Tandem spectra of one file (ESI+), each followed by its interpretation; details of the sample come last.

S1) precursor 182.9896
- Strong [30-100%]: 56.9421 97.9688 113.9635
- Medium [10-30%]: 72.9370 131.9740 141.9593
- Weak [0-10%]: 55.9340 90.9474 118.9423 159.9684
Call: Likely inorganic or metal-containing ion. Estimated probability 0.80. Observed at 26.2 min.

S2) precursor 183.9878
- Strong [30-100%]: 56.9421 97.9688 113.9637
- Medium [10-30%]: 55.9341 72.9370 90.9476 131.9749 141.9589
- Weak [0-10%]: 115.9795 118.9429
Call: Likely inorganic or metal-containing ion. Estimated probability 0.80. Observed at 25.1 min.

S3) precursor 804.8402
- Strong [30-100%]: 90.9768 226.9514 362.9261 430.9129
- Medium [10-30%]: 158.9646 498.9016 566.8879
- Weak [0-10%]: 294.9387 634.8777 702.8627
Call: Reads as salt cluster ion (C11H9O19F6Na9K+). Estimated probability 0.75. Observed at 28.1 min.

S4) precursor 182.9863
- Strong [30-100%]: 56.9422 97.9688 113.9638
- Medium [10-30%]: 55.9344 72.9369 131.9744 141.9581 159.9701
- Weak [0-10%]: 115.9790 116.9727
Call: Likely inorganic or metal-containing ion. Estimated probability 0.80. Observed at 28.0 min.

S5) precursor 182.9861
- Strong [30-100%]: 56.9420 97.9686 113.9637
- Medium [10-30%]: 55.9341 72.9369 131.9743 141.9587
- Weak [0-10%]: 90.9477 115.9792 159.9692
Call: Likely inorganic or metal-containing ion. Estimated probability 0.80. Observed at 24.7 min.

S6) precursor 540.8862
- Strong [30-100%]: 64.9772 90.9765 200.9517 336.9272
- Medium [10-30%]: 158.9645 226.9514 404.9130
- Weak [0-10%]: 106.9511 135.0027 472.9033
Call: Likely inorganic or metal-containing ion. Estimated probability 0.80. Observed at 24.4 min.

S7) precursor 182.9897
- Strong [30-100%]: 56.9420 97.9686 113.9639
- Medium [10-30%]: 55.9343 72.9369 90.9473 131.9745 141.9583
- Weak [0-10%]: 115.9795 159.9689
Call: Likely inorganic or metal-containing ion. Estimated probability 0.80. Observed at 25.3 min.

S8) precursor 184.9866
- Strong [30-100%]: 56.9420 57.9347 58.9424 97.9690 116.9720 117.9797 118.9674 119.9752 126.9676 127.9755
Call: Likely inorganic or metal-containing ion. Estimated probability 0.80. Observed at 24.7 min.

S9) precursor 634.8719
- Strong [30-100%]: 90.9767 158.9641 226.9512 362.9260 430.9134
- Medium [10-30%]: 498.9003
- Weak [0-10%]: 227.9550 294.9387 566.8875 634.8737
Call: Likely inorganic or metal-containing ion. Estimated probability 0.80. Observed at 28.0 min.

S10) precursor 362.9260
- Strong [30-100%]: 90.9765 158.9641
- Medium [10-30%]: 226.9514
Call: Reads as salt cluster ion (C5H5O10Na6+). Estimated probability 0.94. Observed at 28.0 min.

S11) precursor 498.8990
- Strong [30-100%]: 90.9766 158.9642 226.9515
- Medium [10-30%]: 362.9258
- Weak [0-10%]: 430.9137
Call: Reads as salt cluster ion (C7H3O10F6Na6+). Estimated probability 0.96. Observed at 28.1 min.

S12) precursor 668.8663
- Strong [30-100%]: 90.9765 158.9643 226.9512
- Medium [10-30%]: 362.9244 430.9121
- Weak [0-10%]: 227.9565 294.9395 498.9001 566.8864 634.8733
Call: Likely inorganic or metal-containing ion. Estimated probability 0.80. Observed at 28.1 min.

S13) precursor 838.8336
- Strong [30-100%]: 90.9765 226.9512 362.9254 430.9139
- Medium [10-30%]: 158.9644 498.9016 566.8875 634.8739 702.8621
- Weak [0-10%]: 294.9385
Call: Reads as salt cluster ion (C12H8O20F6Na11+). Estimated probability 0.72. Observed at 28.1 min.

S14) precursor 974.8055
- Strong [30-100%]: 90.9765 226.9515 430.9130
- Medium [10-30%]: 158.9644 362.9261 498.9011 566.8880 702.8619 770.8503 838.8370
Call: Reads as salt cluster ion (C14H10O24F6Na13+). Estimated probability 0.88. Observed at 28.1 min.

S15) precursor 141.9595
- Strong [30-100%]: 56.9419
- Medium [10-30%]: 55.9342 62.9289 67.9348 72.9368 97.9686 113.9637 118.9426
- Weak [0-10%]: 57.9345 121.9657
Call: Likely inorganic or metal-containing ion. Estimated probability 0.80. Observed at 24.7 min.

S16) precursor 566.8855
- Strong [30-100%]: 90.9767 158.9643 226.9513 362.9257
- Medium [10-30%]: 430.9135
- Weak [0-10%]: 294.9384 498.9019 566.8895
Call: Likely inorganic or metal-containing ion. Estimated probability 0.80. Observed at 28.0 min.

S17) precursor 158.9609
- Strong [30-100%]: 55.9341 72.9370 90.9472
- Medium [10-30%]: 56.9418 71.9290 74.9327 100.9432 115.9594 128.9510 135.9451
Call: Likely inorganic or metal-containing ion. Estimated probability 0.80. Observed at 24.9 min.

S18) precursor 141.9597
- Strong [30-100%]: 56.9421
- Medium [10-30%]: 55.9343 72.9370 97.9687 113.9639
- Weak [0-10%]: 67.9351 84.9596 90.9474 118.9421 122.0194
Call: Likely inorganic or metal-containing ion. Estimated probability 0.80. Observed at 28.0 min.

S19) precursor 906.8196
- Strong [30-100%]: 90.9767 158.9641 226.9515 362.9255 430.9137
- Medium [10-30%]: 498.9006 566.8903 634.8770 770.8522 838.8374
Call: Reads as salt cluster ion (C13H13O26Na14+). Estimated probability 0.90. Observed at 28.1 min.

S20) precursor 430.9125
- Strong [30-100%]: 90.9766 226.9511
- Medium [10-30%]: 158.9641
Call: Likely inorganic or metal-containing ion. Estimated probability 0.80. Observed at 28.0 min.

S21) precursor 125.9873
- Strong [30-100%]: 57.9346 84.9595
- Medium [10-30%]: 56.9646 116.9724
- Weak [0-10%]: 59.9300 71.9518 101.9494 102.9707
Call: Likely inorganic or metal-containing ion. Estimated probability 0.80. Observed at 24.7 min.

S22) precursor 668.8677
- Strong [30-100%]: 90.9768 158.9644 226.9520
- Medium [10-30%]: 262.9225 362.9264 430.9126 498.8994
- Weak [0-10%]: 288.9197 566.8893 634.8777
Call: Likely inorganic or metal-containing ion. Estimated probability 0.80. Observed at 24.4 min.

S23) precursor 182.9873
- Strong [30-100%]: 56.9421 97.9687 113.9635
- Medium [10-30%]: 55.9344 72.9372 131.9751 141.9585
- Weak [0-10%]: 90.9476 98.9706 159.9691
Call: Likely inorganic or metal-containing ion. Estimated probability 0.80. Observed at 26.2 min.

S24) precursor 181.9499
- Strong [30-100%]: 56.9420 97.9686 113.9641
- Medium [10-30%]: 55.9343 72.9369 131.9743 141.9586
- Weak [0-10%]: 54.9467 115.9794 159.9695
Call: Likely inorganic or metal-containing ion. Estimated probability 0.80. Observed at 25.0 min.

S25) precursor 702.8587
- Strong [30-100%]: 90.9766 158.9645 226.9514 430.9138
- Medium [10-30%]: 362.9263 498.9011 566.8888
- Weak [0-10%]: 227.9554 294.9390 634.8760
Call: Reads as salt cluster ion (C10H10O20Na11+). Estimated probability 0.89. Observed at 28.0 min.

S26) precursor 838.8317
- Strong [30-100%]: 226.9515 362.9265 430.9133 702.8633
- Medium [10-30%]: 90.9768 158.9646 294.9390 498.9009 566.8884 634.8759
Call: Reads as salt cluster ion (C9H8O17F12P2Na7+). A better scan would help confirm this. Estimated probability 0.64. Observed at 24.4 min.

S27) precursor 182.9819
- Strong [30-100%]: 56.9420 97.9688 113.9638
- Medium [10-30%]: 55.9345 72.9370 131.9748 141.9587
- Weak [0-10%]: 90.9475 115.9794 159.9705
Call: Likely inorganic or metal-containing ion. Estimated probability 0.80. Observed at 26.1 min.

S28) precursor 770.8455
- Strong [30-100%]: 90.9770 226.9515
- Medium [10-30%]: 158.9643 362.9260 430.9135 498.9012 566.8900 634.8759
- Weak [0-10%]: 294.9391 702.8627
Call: Reads as salt cluster ion (C11H7O18F6Na10+). Estimated probability 0.90. Observed at 28.0 min.

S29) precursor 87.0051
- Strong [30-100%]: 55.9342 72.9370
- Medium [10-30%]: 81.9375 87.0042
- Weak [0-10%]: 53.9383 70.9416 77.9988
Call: Likely inorganic or metal-containing ion. Estimated probability 0.80. Observed at 24.8 min.

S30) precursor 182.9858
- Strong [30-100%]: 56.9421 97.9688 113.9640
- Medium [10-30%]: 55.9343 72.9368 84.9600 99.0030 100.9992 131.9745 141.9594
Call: Likely inorganic or metal-containing ion. Estimated probability 0.80. Observed at 28.4 min.

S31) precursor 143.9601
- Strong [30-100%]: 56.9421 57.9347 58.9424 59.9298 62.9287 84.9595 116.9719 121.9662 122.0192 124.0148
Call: Likely inorganic or metal-containing ion. Estimated probability 0.80. Observed at 24.7 min.

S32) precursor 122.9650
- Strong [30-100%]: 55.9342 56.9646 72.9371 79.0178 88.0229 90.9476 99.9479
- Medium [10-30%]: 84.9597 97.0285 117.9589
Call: Reads as iron adduct ion (FeC3H3N2+). Estimated probability 0.97. Observed at 24.8 min.

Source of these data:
Instrument: impact II
Sample metadata: dose: High concentration; material: standard mixture of 134 endogenous metabolites; method: reversed-phase, positive mode; run type: standard
Dataset: MetaboLights MTBLS1572 - GNPS Comparison of Full-Scan, Data-Dependent, and Data-Independent Acquisition Modes in Liquid Chromatography-Mass Spectrometry Based Untargeted Metabolomics.
